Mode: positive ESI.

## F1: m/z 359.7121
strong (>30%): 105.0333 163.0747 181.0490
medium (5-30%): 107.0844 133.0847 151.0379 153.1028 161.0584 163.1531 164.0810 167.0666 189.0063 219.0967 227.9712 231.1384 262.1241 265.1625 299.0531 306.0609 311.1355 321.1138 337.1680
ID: Small ions: 107.0844 C8H11+. Formula: undetermined. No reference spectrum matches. Retention 3.7 min.

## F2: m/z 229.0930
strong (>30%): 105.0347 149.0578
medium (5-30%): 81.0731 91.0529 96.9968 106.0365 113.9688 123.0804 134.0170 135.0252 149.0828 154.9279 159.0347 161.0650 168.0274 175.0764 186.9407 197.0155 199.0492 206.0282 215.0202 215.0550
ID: Small ions: 123.0804 C8H11O+. Formula: undetermined. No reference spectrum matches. Retention 1.9 min.

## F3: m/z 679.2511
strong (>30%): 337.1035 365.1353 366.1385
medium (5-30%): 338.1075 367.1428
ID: Ranked ion formulas (unconfirmed): C26H44N2NaO17+ (score 0.11, explains 100%). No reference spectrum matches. Retention 0.9 min.

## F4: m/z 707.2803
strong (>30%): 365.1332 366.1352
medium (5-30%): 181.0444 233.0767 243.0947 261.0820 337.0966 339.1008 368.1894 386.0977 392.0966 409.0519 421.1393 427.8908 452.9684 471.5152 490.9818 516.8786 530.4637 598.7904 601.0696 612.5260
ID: Ion formula probably C40H44NaO10+. Estimated probability 0.58. Retention 2.8 min.
Peaks:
m/z 421.1393 C26H22NaO4+
m/z 409.0519 C19H14NaO9+
m/z 339.1008 C23H15O3+
m/z 261.0820 C7H17O10+
m/z 233.0767 C11H14NaO4+

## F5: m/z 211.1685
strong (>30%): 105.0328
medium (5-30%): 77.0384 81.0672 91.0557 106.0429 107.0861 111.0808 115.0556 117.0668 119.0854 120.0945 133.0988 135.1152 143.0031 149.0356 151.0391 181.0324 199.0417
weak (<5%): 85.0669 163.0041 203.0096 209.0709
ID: Composition C13H23O2+; not identified further. Retention 4.7 min.

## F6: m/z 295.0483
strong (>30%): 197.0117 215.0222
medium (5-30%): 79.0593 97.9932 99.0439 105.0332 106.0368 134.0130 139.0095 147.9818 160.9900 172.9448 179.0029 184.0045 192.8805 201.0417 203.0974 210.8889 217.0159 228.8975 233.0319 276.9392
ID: Small ions: 99.0439 C5H7O2+. Formula: undetermined. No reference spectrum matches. Retention 1.0 min.

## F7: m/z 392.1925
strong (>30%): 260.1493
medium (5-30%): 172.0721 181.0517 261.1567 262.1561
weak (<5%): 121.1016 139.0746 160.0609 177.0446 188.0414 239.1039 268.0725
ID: Likely formula C18H25N5O5 ([M+H]+, ion C18H26N5O5+). Likely class: Purine nucleosides. This scan alone may not settle the call. Estimated probability 0.84. Retention 3.7 min.
Peaks:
m/z 260.1493 C13H18N5O+
m/z 181.0517 C12H7NO+•
m/z 139.0746 C8H11O2+
m/z 121.1016 C9H13+
Possible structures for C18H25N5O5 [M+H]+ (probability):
CCCCCC(O)c1cnc2c3ncn(C4OC(CO)C(O)C4O)c3ncn12 (in silico) 0.16
CCCCCC(O)C#Cc1nc(N)c2ncn(C3OC(CO)C(O)C3O)c2n1 0.09
not listed 0.75

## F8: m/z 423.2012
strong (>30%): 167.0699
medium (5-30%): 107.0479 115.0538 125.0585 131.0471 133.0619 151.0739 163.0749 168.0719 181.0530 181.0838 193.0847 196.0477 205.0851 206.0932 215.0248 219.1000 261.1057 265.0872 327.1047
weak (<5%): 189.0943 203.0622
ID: [M+H]+ of C22H30O8; best candidate, uncertain: 5,5'-Dimethoxysecoisolariciresinol, COc1cc(CC(CO)C(CO)Cc2cc(OC)c(O)c(OC)c2)cc(OC)c1O. This scan alone may not settle the call. Estimated probability 0.53. Retention 3.8 min.
Peaks:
m/z 219.1000 C13H15O3+
m/z 205.0851 C12H13O3+
m/z 193.0847 C11H13O3+
m/z 167.0699 C9H11O3+
m/z 163.0749 C10H11O2+
m/z 151.0739 C9H11O2+
m/z 125.0585 C7H9O2+
m/z 115.0538 C9H7+
m/z 107.0479 C7H7O+
Possible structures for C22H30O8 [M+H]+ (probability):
5,5'-Dimethoxysecoisolariciresinol, COc1cc(CC(CO)C(CO)Cc2cc(OC)c(O)c(OC)c2)cc(OC)c1O 0.53
COc1cc(CC(O)C(O)CC(O)CCc2cc(OC)c(O)c(OC)c2)ccc1O 0.03
not listed 0.44

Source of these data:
Organism or sample type: Homo sapiens
MS platform: maXis
Study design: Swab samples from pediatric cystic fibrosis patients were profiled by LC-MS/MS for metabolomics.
Clinical group: pediatric cystic fibrosis
Method: maXis LC-MS/MS
Study: Pediatric CF samples
MassIVE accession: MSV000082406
